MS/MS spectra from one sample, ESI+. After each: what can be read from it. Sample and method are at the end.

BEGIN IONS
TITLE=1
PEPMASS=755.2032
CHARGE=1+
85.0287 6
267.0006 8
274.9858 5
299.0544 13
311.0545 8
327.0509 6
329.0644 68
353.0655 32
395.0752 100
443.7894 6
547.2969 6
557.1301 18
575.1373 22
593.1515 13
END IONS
Likely formula C33H38O20 ([M+H]+, ion C33H39O20+). Estimated probability 0.84. Eluted at 263 s.
Peak assignments: 593.1515: C27H29O15+; 575.1373: C27H27O14+; 557.1301: C27H25O13+; 395.0752: C21H15O8+; 353.0655: C19H13O7+; 329.0644: C17H13O7+; 327.0509: C17H11O7+; 311.0545: C17H11O6+; 299.0544: C16H11O6+; 85.0287: C4H5O2+

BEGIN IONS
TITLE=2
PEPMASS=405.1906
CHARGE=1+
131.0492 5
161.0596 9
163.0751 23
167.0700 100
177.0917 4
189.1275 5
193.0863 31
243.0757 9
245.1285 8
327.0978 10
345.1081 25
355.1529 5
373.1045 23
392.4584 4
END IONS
Likely formula C22H28O7 ([M+H]+, ion C22H29O7+). Estimated probability 0.86. Eluted at 251 s.
Ranked candidates for C22H28O7 [M+H]+: COc1cc(CCC(=O)CC(O)CCc2cc(OC)c(O)c(OC)c2)ccc1O, p=0.21; none of these, p=0.79
Peak assignments: 355.1529: C21H23O5+ loss of CH6O2; 193.0863: C11H13O3+; 189.1275: C13H17O+; 177.0917: C11H13O2+; 167.0700: C9H11O3+; 163.0751: C10H11O2+; 161.0596: C10H9O2+; 131.0492: C9H7O+

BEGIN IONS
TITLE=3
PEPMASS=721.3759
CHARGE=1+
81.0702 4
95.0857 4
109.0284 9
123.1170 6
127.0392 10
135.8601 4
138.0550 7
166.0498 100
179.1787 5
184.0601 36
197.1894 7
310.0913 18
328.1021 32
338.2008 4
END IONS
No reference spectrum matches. Formula: undetermined. Small ions: 127.0392 C6H7O3+, 123.1170 C9H15+. Eluted at 285 s.

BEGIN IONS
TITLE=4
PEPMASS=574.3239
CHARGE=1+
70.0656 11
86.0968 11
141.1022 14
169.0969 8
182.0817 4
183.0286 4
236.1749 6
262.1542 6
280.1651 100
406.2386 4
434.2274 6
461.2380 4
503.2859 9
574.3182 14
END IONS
Likely formula C29H43N5O7 ([M+H]+, ion C29H44N5O7+). Class: Polypeptides. Estimated probability 0.87. Eluted at 256 s.
Peak assignments: 574.3182: C29H44N5O7+ precursor; 503.2859: C26H39N4O6+ loss of C3H5NO; 461.2380: C23H33N4O6+; 434.2274: C22H32N3O6+; 406.2386: C26H32NO3+; 280.1651: C14H22N3O3+; 262.1542: C14H20N3O2+; 236.1749: C13H22N3O+; 183.0286: C8H7O5+; 182.0817: C9H12NO3+; 169.0969: C8H13N2O2+; 141.1022: C7H13N2O+; 86.0968: C5H12N+; 70.0656: C4H8N+

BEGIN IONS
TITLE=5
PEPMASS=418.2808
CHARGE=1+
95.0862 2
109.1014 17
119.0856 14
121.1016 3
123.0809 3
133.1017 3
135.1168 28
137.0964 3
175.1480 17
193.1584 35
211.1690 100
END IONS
Likely formula C21H36O7 ([M+NH4]+, ion C21H40NO7+). Estimated probability 0.88. Eluted at 288 s.
Peak assignments: 211.1690: C13H23O2+; 193.1584: C13H21O+; 175.1480: C13H19+; 135.1168: C10H15+; 119.0856: C9H11+; 109.1014: C8H13+

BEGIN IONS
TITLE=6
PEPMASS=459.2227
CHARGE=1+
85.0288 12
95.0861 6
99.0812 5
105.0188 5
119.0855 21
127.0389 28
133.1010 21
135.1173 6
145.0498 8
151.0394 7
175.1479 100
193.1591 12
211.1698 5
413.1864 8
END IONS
Likely formula C22H34O10 ([M+H]+, ion C22H35O10+). Estimated probability 0.80. Eluted at 293 s.
Peak assignments: 211.1698: C13H23O2+; 193.1591: C13H21O+; 175.1479: C13H19+; 151.0394: C8H7O3+; 145.0498: C6H9O4+; 135.1173: C10H15+; 133.1010: C10H13+; 127.0389: C6H7O3+; 119.0855: C9H11+; 105.0188: C3H5O4+; 99.0812: C6H11O+; 95.0861: C7H11+; 85.0288: C4H5O2+

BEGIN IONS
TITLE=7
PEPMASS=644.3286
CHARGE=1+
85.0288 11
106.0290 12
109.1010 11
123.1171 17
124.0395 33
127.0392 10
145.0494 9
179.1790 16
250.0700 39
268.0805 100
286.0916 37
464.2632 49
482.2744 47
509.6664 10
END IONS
Best ion formula, uncertain: C31H50NO13+. Estimated probability 0.51. Eluted at 280 s.
Peak assignments: 482.2744: C25H40NO8+; 464.2632: C25H38NO7+; 286.0916: C12H16NO7+; 268.0805: C12H14NO6+; 250.0700: C12H12NO5+; 179.1790: C13H23+; 145.0494: C6H9O4+; 127.0392: C6H7O3+; 124.0395: C6H6NO2+; 123.1171: C9H15+; 109.1010: C8H13+; 106.0290: C6H4NO+; 85.0288: C4H5O2+

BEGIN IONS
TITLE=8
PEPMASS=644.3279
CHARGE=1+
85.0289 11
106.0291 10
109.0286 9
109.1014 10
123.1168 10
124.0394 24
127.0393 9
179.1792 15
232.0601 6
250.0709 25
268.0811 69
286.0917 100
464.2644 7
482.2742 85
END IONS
Best ion formula, uncertain: C31H50NO13+. Estimated probability 0.51. Eluted at 268 s.
Peak assignments: 482.2742: C25H40NO8+; 464.2644: C25H38NO7+; 286.0917: C12H16NO7+; 268.0811: C12H14NO6+; 250.0709: C12H12NO5+; 232.0601: C12H10NO4+; 179.1792: C13H23+; 127.0393: C6H7O3+; 124.0394: C6H6NO2+; 123.1168: C9H15+; 109.1014: C8H13+; 109.0286: C6H5O2+; 106.0291: C6H4NO+; 85.0289: C4H5O2+

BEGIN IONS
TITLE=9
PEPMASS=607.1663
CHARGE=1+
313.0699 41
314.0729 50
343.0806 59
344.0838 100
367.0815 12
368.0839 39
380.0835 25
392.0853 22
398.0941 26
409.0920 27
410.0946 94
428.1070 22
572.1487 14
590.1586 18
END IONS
The ion is C28H31O15+. This scan alone may not settle the call. Eluted at 291 s.

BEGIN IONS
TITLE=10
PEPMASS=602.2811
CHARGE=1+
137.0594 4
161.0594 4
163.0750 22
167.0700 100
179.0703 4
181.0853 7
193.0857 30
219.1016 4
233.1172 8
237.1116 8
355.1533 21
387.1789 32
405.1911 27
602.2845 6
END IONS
[M+NH4]+ of C28H40O13; a weak lead is COc1cc(CC(CO)C(COC2OC(CO)C(O)C(O)C2O)Cc2cc(OC)c(O)c(OC)c2)cc(OC)c1O or something close to it. Estimated probability 0.51. Eluted at 260 s.
Ranked candidates for C28H40O13 [M+NH4]+: COc1cc(CC(CO)C(COC2OC(CO)C(O)C(O)C2O)Cc2cc(OC)c(O)c(OC)c2)cc(OC)c1O, p=0.23; COCC(Cc1cc(OC)c(O)c(OC)c1)C(COC1OC(CO)C(O)C(O)C1O)Cc1cc(O)c(O)c(OC)c1, p=0.04; COc1cc(CC(CO)C(CO)Cc2cc(OC)c(OC3OC(CO)C(O)C(O)C3O)c(OC)c2)cc(OC)c1O, p=0.03; none of these, p=0.70
Peak assignments: 602.2845: C28H44NO13+ precursor; 405.1911: C22H29O7+; 237.1116: C13H17O4+; 233.1172: C14H17O3+; 193.0857: C11H13O3+; 181.0853: C10H13O3+; 179.0703: C10H11O3+; 167.0700: C9H11O3+; 163.0750: C10H11O2+; 161.0594: C10H9O2+

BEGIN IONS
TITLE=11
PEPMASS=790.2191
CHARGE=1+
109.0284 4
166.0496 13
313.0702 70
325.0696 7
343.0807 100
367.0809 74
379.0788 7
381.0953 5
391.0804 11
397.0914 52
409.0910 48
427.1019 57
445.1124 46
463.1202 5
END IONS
Likely formula C36H39NO19 ([M+H]+, ion C36H40NO19+). Estimated probability 0.72. Eluted at 264 s.
Peak assignments: 445.1124: C22H21O10+; 427.1019: C22H19O9+; 409.0910: C22H17O8+; 397.0914: C21H17O8+; 391.0804: C22H15O7+; 381.0953: C21H17O7+; 367.0809: C20H15O7+; 343.0807: C18H15O7+; 325.0696: C18H13O6+; 313.0702: C17H13O6+; 166.0496: C8H8NO3+; 109.0284: C6H5O2+

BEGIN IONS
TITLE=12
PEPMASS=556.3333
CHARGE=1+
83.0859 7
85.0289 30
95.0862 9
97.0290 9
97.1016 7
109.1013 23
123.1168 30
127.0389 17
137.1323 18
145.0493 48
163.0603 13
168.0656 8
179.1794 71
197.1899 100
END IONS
[M+NH4]+ of C25H46O12; a weak lead is CC(CCC1C(C)CC(OC2OC(CO)C(O)C(O)C2O)CC1(C)C)OC1OC(CO)C(O)C(O)C1O or something close to it. Estimated probability 0.51. Eluted at 264 s.
Peak assignments: 197.1899: C13H25O+; 179.1794: C13H23+; 168.0656: C8H10NO3+; 163.0603: C6H11O5+; 145.0493: C6H9O4+; 137.1323: C10H17+; 127.0389: C6H7O3+; 123.1168: C9H15+; 109.1013: C8H13+; 97.1016: C7H13+; 97.0290: C5H5O2+; 95.0862: C7H11+; 85.0289: C4H5O2+; 83.0859: C6H11+

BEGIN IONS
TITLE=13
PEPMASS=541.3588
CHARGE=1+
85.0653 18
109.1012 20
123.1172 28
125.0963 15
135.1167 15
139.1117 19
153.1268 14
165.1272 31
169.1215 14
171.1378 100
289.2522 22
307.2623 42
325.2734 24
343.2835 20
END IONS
Likely formula C26H52O11 ([M+H]+, ion C26H53O11+). Estimated probability 0.79. Eluted at 253 s.
Peak assignments: 343.2835: C20H39O4+; 289.2522: C20H33O+; 171.1378: C10H19O2+; 169.1215: C10H17O2+; 165.1272: C11H17O+; 153.1268: C10H17O+; 139.1117: C9H15O+; 135.1167: C10H15+; 125.0963: C8H13O+; 123.1172: C9H15+; 109.1012: C8H13+; 85.0653: C5H9O+

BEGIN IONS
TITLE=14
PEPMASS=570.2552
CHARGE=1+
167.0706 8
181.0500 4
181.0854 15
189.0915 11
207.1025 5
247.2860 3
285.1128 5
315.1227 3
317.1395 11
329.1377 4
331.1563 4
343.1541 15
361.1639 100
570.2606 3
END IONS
[M+NH4]+ of C27H36O12; a weak lead is COc1cc(C2Oc3c(OC)cc(CCCO)cc3C2COC2OC(CO)C(O)C(O)C2O)cc(OC)c1O or something close to it. Class: 2-arylbenzofuran flavonoids. Estimated probability 0.52. Eluted at 277 s.
Peak assignments: 570.2606: C27H40NO12+ precursor; 361.1639: C20H25O6+; 343.1541: C20H23O5+; 317.1395: C18H21O5+; 285.1128: C17H17O4+; 207.1025: C12H15O3+; 189.0915: C12H13O2+; 181.0854: C10H13O3+; 167.0706: C9H11O3+

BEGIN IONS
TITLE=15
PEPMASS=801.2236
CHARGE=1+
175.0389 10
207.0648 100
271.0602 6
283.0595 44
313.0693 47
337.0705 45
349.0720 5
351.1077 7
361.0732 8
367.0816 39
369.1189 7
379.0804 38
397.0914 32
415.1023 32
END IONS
[M+H]+ of C38H40O19; a weak lead is 6'''-O-Sinapoylsaponarin, COc1cc(C=CC(=O)OCC2OC(Oc3cc4oc(-c5ccc(O)cc5)cc(=O)c4c(O)c3C3OC(CO)C(O)C(O)C3O)C(O)C(O)C2O)cc(OC)c1O or something close to it. Estimated probability 0.52. Eluted at 265 s.
Ranked candidates for C38H40O19 [M+H]+: 6'''-O-Sinapoylsaponarin, COc1cc(C=CC(=O)OCC2OC(Oc3cc4oc(-c5ccc(O)cc5)cc(=O)c4c(O)c3C3OC(CO)C(O)C(O)C3O)C(O)C(O)C2O)cc(OC)c1O, p=0.21; 2''-O-(6-sinapoylglucosyl)isovitexin, COc1cc(C=CC(=O)OCC2OC(OC3C(c4c(O)cc5oc(-c6ccc(O)cc6)cc(=O)c5c4O)OC(CO)C(O)C3O)C(O)C(O)C2O)cc(OC)c1O, p=0.05; none of these, p=0.74
Peak assignments: 415.1023: C21H19O9+; 397.0914: C21H17O8+; 379.0804: C21H15O7+; 369.1189: C17H21O9+; 367.0816: C20H15O7+; 351.1077: C17H19O8+; 349.0720: C20H13O6+; 337.0705: C19H13O6+; 283.0595: C16H11O5+; 271.0602: C15H11O5+; 207.0648: C11H11O4+; 175.0389: C10H7O3+

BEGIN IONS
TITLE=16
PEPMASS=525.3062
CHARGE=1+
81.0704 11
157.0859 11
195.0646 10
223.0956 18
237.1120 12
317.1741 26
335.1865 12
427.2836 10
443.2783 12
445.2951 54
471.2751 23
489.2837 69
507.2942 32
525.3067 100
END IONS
Best ion formula, uncertain: C28H45O9+. Estimated probability 0.63. Eluted at 292 s.
Peak assignments: 525.3067: C28H45O9+ precursor; 507.2942: C28H43O8+ loss of H2O; 489.2837: C28H41O7+ loss of 2 H2O; 471.2751: C28H39O6+ loss of 3 H2O; 445.2951: C27H41O5+ loss of CH4O4; 443.2783: C27H39O5+ loss of CH6O4; 427.2836: C27H39O4+ loss of CH6O5; 335.1865: C19H27O5+; 317.1741: C19H25O4+; 237.1120: C13H17O4+; 223.0956: C12H15O4+; 195.0646: C10H11O4+; 157.0859: C8H13O3+; 81.0704: C6H9+

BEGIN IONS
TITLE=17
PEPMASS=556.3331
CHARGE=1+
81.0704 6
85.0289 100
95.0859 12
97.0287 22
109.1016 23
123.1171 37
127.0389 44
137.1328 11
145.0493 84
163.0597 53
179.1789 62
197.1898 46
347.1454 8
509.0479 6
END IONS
[M+NH4]+ of C25H46O12; a weak lead is CC(CCC1C(C)CC(OC2OC(CO)C(O)C(O)C2O)CC1(C)C)OC1OC(CO)C(O)C(O)C1O or something close to it. Estimated probability 0.51. Eluted at 256 s.
Peak assignments: 197.1898: C13H25O+; 179.1789: C13H23+; 163.0597: C6H11O5+; 145.0493: C6H9O4+; 137.1328: C10H17+; 127.0389: C6H7O3+; 123.1171: C9H15+; 109.1016: C8H13+; 97.0287: C5H5O2+; 95.0859: C7H11+; 85.0289: C4H5O2+; 81.0704: C6H9+

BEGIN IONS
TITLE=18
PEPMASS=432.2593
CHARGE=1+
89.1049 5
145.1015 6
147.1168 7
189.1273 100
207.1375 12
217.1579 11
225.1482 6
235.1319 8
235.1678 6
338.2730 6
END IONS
Likely formula C21H34O8 ([M+NH4]+, ion C21H38NO8+). This scan alone may not settle the call. Estimated probability 0.79. Eluted at 251 s.
Peak assignments: 235.1319: C14H19O3+; 225.1482: C13H21O3+; 217.1579: C15H21O+; 207.1375: C13H19O2+; 189.1273: C13H17O+; 147.1168: C11H15+; 145.1015: C11H13+

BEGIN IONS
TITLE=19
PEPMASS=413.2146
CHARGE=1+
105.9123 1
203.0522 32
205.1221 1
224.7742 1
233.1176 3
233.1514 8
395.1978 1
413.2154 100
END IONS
Best ion formula, uncertain: C19H34NaO8+. Estimated probability 0.85. Eluted at 258 s.
Ranked candidates for C19H34O8 [M+Na]+: 7-Megastigmene-3,6,9-triol 9-glucoside, CC(C=CC1(O)C(C)CC(O)CC1(C)C)OC1OC(CO)C(O)C(O)C1O, p=0.05; CC(C=CC1(C)CC(O)C(O)CC1(C)C)OC1OC(CO)C(O)C(O)C1O, p=0.05; CC(C=CC1C(C)C(O)CCC1(C)CO)OC1OC(CO)C(O)C(O)C1O (in silico), p=0.03; none of these, p=0.87
Peak assignments: 413.2154: C19H34NaO8+ precursor; 233.1514: C13H22NaO2+; 203.0522: C6H12NaO6+

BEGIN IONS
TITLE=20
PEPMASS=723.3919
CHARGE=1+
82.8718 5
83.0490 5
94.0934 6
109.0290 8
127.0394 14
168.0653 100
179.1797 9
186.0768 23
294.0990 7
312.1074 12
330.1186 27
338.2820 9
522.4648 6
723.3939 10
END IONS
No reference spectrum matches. Formula: undetermined. Small ions: 127.0394 C6H7O3+, 109.0290 C6H5O2+. Eluted at 274 s.

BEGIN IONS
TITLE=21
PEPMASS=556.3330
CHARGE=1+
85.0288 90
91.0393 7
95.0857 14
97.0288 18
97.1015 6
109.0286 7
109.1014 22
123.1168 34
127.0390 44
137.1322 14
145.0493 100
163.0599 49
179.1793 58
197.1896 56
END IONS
[M+NH4]+ of C25H46O12; a weak lead is CC(CCC1C(C)CC(OC2OC(CO)C(O)C(O)C2O)CC1(C)C)OC1OC(CO)C(O)C(O)C1O or something close to it. Estimated probability 0.51. Eluted at 255 s.
Peak assignments: 197.1896: C13H25O+; 179.1793: C13H23+; 163.0599: C6H11O5+; 145.0493: C6H9O4+; 137.1322: C10H17+; 127.0390: C6H7O3+; 123.1168: C9H15+; 109.1014: C8H13+; 109.0286: C6H5O2+; 97.1015: C7H13+; 97.0288: C5H5O2+; 95.0857: C7H11+; 91.0393: C3H7O3+; 85.0288: C4H5O2+

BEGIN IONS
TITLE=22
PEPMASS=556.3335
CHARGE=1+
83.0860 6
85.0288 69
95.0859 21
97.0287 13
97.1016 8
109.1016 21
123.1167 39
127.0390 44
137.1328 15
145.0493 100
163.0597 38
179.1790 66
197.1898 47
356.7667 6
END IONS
[M+NH4]+ of C25H46O12; a weak lead is CC(CCC1C(C)CC(OC2OC(CO)C(O)C(O)C2O)CC1(C)C)OC1OC(CO)C(O)C(O)C1O or something close to it. Estimated probability 0.51. Eluted at 275 s.
Peak assignments: 197.1898: C13H25O+; 179.1790: C13H23+; 163.0597: C6H11O5+; 145.0493: C6H9O4+; 137.1328: C10H17+; 127.0390: C6H7O3+; 123.1167: C9H15+; 109.1016: C8H13+; 97.1016: C7H13+; 97.0287: C5H5O2+; 95.0859: C7H11+; 85.0288: C4H5O2+; 83.0860: C6H11+

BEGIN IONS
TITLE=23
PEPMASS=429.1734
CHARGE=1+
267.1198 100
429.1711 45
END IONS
Best ion formula, uncertain: C18H30NaO10+. Estimated probability 0.62. Eluted at 262 s.
Peak assignments: 429.1711: C18H30NaO10+ precursor; 267.1198: C12H20NaO5+

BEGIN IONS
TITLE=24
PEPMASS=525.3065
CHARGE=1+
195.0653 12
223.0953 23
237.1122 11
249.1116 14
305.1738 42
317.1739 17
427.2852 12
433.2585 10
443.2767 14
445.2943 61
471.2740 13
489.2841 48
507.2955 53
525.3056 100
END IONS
Best ion formula, uncertain: C28H45O9+. Estimated probability 0.63. Eluted at 288 s.
Peak assignments: 525.3056: C28H45O9+ precursor; 507.2955: C28H43O8+ loss of H2O; 489.2841: C28H41O7+ loss of 2 H2O; 471.2740: C28H39O6+ loss of 3 H2O; 445.2943: C27H41O5+ loss of CH4O4; 433.2585: C25H37O6+ loss of C3H8O3; 427.2852: C27H39O4+ loss of CH6O5; 317.1739: C19H25O4+; 305.1738: C18H25O4+; 249.1116: C14H17O4+; 237.1122: C13H17O4+; 195.0653: C10H11O4+

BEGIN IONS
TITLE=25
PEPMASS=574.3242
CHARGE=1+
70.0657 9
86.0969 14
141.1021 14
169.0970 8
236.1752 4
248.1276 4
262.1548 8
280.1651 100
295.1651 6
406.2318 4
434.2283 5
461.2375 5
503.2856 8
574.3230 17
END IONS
Likely formula C29H43N5O7 ([M+H]+, ion C29H44N5O7+). Estimated probability 0.87. Eluted at 255 s.
Peak assignments: 574.3230: C29H44N5O7+ precursor; 503.2856: C26H39N4O6+ loss of C3H5NO; 461.2375: C23H33N4O6+; 434.2283: C22H32N3O6+; 406.2318: C16H32N5O7+; 295.1651: C15H23N2O4+; 280.1651: C14H22N3O3+; 262.1548: C14H20N3O2+; 169.0970: C8H13N2O2+; 141.1021: C7H13N2O+; 86.0969: C5H12N+; 70.0657: C4H8N+

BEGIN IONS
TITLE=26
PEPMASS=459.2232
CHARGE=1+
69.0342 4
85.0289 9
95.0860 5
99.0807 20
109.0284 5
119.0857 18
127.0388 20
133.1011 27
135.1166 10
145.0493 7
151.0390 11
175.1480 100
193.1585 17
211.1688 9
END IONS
Likely formula C22H34O10 ([M+H]+, ion C22H35O10+). Estimated probability 0.80. Eluted at 293 s.
Peak assignments: 211.1688: C13H23O2+; 193.1585: C13H21O+; 175.1480: C13H19+; 151.0390: C8H7O3+; 145.0493: C6H9O4+; 135.1166: C10H15+; 133.1011: C10H13+; 127.0388: C6H7O3+; 119.0857: C9H11+; 109.0284: C6H5O2+; 99.0807: C6H11O+; 95.0860: C7H11+; 85.0289: C4H5O2+; 69.0342: C4H5O+

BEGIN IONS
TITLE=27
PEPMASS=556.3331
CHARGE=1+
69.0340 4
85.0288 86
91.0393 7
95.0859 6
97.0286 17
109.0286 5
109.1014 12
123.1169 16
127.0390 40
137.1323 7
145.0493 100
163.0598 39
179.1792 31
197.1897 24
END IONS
[M+NH4]+ of C25H46O12; a weak lead is CC(CCC1C(C)CC(OC2OC(CO)C(O)C(O)C2O)CC1(C)C)OC1OC(CO)C(O)C(O)C1O or something close to it. Estimated probability 0.51. Eluted at 262 s.
Peak assignments: 197.1897: C13H25O+; 179.1792: C13H23+; 163.0598: C6H11O5+; 145.0493: C6H9O4+; 137.1323: C10H17+; 127.0390: C6H7O3+; 123.1169: C9H15+; 109.1014: C8H13+; 109.0286: C6H5O2+; 97.0286: C5H5O2+; 95.0859: C7H11+; 91.0393: C3H7O3+; 85.0288: C4H5O2+

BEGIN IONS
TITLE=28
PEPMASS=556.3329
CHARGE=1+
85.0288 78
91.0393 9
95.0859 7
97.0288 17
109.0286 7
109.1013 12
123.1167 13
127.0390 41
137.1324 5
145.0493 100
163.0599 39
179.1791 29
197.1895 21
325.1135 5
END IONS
[M+NH4]+ of C25H46O12; a weak lead is CC(CCC1C(C)CC(OC2OC(CO)C(O)C(O)C2O)CC1(C)C)OC1OC(CO)C(O)C(O)C1O or something close to it. Estimated probability 0.51. Eluted at 263 s.
Peak assignments: 325.1135: C12H21O10+; 197.1895: C13H25O+; 179.1791: C13H23+; 163.0599: C6H11O5+; 145.0493: C6H9O4+; 137.1324: C10H17+; 127.0390: C6H7O3+; 123.1167: C9H15+; 109.1013: C8H13+; 109.0286: C6H5O2+; 97.0288: C5H5O2+; 95.0859: C7H11+; 91.0393: C3H7O3+; 85.0288: C4H5O2+

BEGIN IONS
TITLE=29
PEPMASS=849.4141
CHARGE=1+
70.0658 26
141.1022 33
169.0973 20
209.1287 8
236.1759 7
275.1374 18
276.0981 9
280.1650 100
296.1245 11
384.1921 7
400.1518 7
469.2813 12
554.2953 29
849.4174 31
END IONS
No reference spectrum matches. Formula: undetermined. Small ions: 70.0658 C4H8N+. Often a marker: 70.0658 (proline immonium); isomers are possible. Eluted at 274 s.

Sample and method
Organism: Haworthiopsis reinwardtii
Instrument: Orbitrap Fusion
Study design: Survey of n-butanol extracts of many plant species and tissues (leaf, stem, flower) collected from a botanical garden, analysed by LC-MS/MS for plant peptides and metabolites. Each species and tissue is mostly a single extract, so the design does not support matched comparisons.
Setting: botanical garden, adult live plants
Material: leaf
Title: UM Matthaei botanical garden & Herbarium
